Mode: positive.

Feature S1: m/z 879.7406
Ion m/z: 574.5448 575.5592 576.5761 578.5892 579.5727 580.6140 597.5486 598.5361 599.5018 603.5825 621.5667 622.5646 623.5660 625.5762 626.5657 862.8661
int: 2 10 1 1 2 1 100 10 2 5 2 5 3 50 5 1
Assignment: Tentative composition C55H100NaO6+. A better scan would help confirm this. RT = 4043 s

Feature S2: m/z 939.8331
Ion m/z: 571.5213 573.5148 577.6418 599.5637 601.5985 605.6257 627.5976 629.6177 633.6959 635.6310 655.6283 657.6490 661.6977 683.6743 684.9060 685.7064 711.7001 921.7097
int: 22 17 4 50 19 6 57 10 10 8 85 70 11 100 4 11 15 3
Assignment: Tentative composition C59H112NaO6+. Another ion of the same compound would help confirm this. RT = 4377 s

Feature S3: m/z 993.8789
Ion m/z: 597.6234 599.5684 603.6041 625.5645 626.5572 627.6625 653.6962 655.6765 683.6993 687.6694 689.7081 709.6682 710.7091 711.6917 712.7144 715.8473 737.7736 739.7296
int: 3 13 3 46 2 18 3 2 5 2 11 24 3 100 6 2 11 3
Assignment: The ion is C63H118NaO6+. A better scan would help confirm this. RT = 4420 s

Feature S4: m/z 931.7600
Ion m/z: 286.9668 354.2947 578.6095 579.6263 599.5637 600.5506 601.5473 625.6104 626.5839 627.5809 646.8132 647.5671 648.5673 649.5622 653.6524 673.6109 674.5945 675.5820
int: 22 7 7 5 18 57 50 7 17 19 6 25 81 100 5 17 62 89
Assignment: Tentative composition C59H102NaO6+. What was isolated is the M+2 isotope of that ion. RT = 4041 s

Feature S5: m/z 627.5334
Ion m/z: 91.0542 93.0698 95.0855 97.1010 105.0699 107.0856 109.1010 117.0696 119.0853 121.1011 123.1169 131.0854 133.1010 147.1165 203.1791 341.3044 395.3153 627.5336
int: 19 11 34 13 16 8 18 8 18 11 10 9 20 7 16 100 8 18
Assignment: Tentative composition C41H71O4+. Likely class: Glycerolipids. (p = 0.81). RT = 4698 s.
Annotated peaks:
91.0542 C7H7+
93.0698 C7H9+
95.0855 C7H11+
97.1010 C7H13+
105.0699 C8H9+
107.0856 C8H11+
109.1010 C8H13+
117.0696 C9H9+
119.0853 C9H11+
121.1011 C9H13+
123.1169 C9H15+
131.0854 C10H11+
133.1010 C10H13+
147.1165 C11H15+
203.1791 C15H23+
341.3044 C21H41O3+
395.3153 C24H43O4+
627.5336 C41H71O4+ precursor

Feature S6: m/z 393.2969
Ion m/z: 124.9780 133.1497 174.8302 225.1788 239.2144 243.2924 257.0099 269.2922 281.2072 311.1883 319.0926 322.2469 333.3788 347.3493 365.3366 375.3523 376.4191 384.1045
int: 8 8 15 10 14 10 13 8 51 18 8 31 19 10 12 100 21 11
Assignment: Tentative composition C22H42NaO4+. A better scan would help confirm this. RT = 4724 s

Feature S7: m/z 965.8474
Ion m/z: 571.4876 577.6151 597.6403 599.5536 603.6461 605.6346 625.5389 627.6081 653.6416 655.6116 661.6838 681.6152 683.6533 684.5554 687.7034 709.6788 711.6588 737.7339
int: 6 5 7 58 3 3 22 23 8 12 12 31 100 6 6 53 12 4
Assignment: Tentative composition C61H114NaO6+. RT = 4354 s.
Annotated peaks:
627.6081 C43H79O2+
653.6416 C42H85O4+
661.6838 C45H89O2+
683.6533 C43H87O5+
687.7034 C47H91O2+

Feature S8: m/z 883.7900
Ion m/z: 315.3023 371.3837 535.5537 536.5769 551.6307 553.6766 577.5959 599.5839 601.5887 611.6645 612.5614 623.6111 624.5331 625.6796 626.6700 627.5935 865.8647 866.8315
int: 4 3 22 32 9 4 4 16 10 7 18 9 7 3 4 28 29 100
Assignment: Tentative composition C57H104NO5+. What was isolated is the M+1 isotope of that ion. RT = 4099 s

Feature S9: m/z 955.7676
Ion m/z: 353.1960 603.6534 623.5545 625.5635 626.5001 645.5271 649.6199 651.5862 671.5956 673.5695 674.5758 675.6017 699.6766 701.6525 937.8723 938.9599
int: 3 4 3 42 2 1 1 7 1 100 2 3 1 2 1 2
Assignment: The ion is C61H104NaO6+. A better scan would help confirm this. RT = 4031 s

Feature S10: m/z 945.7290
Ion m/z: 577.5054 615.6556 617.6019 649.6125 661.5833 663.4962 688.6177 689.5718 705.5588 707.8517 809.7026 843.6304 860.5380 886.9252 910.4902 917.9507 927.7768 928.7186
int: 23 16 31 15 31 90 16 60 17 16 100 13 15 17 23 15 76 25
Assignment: Tentative composition C59H102KO6+. RT = 4040 s.
Annotated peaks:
649.6125 C42H81O4+
688.6177 C48H80O2+•
689.5718 C43H77O6+
705.5588 C45H78KO3+
809.7026 C53H93O5+

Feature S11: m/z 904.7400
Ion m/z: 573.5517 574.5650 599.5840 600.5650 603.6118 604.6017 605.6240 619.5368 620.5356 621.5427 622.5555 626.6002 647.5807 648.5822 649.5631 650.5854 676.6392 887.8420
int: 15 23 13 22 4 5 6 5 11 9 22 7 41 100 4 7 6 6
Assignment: Tentative composition C57H100NaO6+. RT = 4051 s

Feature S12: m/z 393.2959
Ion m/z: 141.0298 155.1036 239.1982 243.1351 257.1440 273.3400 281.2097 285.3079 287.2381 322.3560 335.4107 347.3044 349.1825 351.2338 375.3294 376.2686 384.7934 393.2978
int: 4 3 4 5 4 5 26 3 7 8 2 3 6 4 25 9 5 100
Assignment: Tentative composition C22H42NaO4+. Another ion of the same compound would help confirm this. RT = 4661 s

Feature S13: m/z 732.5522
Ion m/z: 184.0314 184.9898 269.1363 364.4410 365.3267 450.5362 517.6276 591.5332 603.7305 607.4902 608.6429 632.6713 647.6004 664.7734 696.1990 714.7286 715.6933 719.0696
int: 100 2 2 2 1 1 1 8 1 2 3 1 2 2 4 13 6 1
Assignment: Probably PE 35:1, C40H78NO8P, as [M+H]+. (p = 0.74). RT = 4697 s.
Annotated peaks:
591.5332 C38H71O4+

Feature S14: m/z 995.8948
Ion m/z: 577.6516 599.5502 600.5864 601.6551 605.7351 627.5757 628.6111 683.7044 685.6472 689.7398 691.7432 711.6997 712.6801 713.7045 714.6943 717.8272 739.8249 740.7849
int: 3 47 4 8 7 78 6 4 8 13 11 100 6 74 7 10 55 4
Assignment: The ion is C63H120NaO6+. Another ion of the same compound would help confirm this. RT = 4506 s

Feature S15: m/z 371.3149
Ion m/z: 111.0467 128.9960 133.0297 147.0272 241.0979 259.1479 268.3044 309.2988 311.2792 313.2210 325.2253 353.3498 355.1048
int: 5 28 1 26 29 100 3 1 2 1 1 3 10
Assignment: The ion is C22H43O4+. A better scan would help confirm this. Some main peaks are unassigned, so the spectrum may be mixed. RT = 4632 s

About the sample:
Sample origin: Homo sapiens
Mass spectrometer: LTQ Orbitrap Velos
Preparation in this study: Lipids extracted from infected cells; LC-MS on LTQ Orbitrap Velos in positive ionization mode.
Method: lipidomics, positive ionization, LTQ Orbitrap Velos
Treatment: mock infection
Time: 12 h post-infection
Material: cells
Strain: 2B4
Dose: MOI 5
Dataset: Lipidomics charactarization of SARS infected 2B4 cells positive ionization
